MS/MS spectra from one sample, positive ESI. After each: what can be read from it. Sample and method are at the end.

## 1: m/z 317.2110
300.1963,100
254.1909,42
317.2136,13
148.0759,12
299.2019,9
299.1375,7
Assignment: C20H29O3+; most likely C20H28O3 as [M+H]+. No structure assigned. Some main peaks are unassigned, so the spectrum may be mixed. RT 3.3 min.

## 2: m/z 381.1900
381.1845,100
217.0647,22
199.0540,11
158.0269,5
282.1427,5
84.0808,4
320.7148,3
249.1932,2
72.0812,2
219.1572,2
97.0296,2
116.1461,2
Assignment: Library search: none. No confident formula. By mass alone: 84.0808 C5H10N+, 72.0812 C4H10N+. Often a marker: 84.0808 (lysine or pipecolate immonium); isomers are possible. RT 2.3 min.

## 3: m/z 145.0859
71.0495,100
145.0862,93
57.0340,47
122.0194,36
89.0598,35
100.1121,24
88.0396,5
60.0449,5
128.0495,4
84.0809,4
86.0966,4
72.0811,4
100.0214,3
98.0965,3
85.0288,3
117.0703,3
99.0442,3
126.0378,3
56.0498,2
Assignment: Tentative composition C7H13O3+. This spectrum alone may not be enough to confirm it. Estimated probability 0.84. RT 0.5 min.
Candidates, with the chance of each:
- 1-butyrylglycerol, CCCC(=O)OCC(O)CO as [M+H-H2O]+: 0.30
- [(2R)-oxiran-2-yl]methyl butanoate, CCCC(=O)OCC1CO1 as [M+H]+: 0.04
- not listed: 0.66

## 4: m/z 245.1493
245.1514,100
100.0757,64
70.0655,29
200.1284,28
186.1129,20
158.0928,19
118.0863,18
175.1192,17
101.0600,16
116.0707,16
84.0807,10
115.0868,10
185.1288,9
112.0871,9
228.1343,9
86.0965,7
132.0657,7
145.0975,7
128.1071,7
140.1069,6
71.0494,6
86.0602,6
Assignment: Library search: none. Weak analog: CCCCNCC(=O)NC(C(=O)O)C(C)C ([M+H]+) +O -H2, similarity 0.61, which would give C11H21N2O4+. Formula candidates: C11H21N2O4+ 0.32. Mass differences fit CH3NO to 200.1284, C2H4O2 to 185.1288. By mass alone: 118.0863 C5H12NO2+, 116.0707 C5H10NO2+, 115.0868 C5H11N2O+, 112.0871 C5H10N3+, 101.0600 C5H9O2+, 100.0757 C5H10NO+, 84.0807 C5H10N+, 70.0655 C4H8N+. Often a marker: 84.0807 (lysine or pipecolate immonium), 70.0655 (proline immonium); isomers are possible. RT 0.5 min.

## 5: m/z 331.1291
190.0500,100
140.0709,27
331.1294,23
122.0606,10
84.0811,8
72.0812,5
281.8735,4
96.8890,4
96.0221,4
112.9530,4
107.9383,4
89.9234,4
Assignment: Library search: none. Formula candidates: C17H19N2O5+ 0.84. If right, neutral C17H18N2O5, [M+H]+. By mass alone: 140.0709 C7H10NO2+, 122.0606 C7H8NO+, 84.0811 C5H10N+. RT 2.2 min.

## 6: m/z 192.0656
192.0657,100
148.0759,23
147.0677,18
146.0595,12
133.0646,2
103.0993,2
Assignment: C10H10NO3+; most likely C10H9NO3 as [M+H]+. No structure assigned. Estimated probability 0.89. RT 0.8 min.

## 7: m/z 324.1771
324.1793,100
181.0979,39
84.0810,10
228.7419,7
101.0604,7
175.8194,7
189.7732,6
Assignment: The ion is C15H27NNaO5+. This ion alone may not settle the call. RT 2.6 min.

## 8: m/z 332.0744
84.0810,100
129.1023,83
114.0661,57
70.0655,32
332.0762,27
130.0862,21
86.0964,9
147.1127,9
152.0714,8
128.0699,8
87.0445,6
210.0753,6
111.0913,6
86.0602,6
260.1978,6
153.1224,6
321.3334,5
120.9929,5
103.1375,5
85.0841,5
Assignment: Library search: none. Formula candidates: C10H15N5O6P+ 0.09. By mass alone: 152.0714 C8H10NO2+, 147.1127 C6H15N2O2+, 130.0862 C6H12NO2+, 129.1023 C6H13N2O+, 114.0661 C4H8N3O+, 86.0964 C5H12N+, 84.0810 C5H10N+, 70.0655 C4H8N+. Often a marker: 84.0810 (lysine or pipecolate immonium), 70.0655 (proline immonium); isomers are possible. RT 0.4 min.

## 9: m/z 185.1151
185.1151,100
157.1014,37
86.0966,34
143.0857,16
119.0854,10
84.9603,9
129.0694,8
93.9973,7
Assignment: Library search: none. No confident formula. RT 3.0 min.

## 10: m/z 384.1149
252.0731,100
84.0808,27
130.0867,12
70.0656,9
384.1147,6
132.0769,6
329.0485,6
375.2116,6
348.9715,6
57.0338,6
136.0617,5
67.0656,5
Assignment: [M+H]+ of C14H17N5O8, probably S-N6-succinyladenosine, O=C(O)CC(Nc1ncnc2c1ncn2C1OC(CO)C(O)C1O)C(=O)O. Estimated probability 0.77. RT 0.6 min.
Candidates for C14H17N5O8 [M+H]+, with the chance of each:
- S-N6-succinyladenosine, O=C(O)CC(Nc1ncnc2c1ncn2C1OC(CO)C(O)C1O)C(=O)O: 0.77
- not listed: 0.23

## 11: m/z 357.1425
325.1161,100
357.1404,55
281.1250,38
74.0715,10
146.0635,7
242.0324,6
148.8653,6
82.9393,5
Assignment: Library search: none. No confident formula. Mass differences fit CH4O to 325.1161. By mass alone: 74.0715 C2H8N3+. RT 3.6 min.

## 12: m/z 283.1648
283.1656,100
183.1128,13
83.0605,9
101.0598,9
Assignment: Tentative composition C14H23N2O4+. This ion alone may not settle the call. Estimated probability 0.72. RT 0.8 min.

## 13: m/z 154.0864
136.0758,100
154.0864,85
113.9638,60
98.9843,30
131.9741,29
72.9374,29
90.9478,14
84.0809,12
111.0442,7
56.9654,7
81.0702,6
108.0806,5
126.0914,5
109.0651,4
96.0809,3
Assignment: The ion is C8H12NO2+. RT 0.7 min.

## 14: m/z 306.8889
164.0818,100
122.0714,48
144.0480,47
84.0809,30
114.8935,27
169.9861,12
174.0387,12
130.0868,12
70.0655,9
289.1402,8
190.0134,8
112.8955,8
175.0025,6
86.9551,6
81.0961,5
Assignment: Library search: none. No confident formula. By mass alone: 84.0809 C5H10N+, 70.0655 C4H8N+. Often a marker: 84.0809 (lysine or pipecolate immonium); isomers are possible. RT 0.3 min.

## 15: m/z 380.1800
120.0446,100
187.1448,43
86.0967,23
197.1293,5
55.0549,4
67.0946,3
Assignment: Tentative composition C18H26N3O6+. Estimated probability 0.51. RT 2.9 min.

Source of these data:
Organism: Mus musculus
Mass spectrometer: Q Exactive
Preparation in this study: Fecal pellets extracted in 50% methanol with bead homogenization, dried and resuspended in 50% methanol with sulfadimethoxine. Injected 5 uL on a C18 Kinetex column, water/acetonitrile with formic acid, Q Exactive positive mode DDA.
Strain: C57BL/6N
Method: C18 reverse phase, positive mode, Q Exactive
Setting: normal light:dark cycle
Time: day 62
Social defeat: SHC
Latitude and longitude as deposited: 40.10 N, 107.25 W
Material: feces
Treatment: vehicle (borate-buffered saline)
Project: ONR Primary - Stool
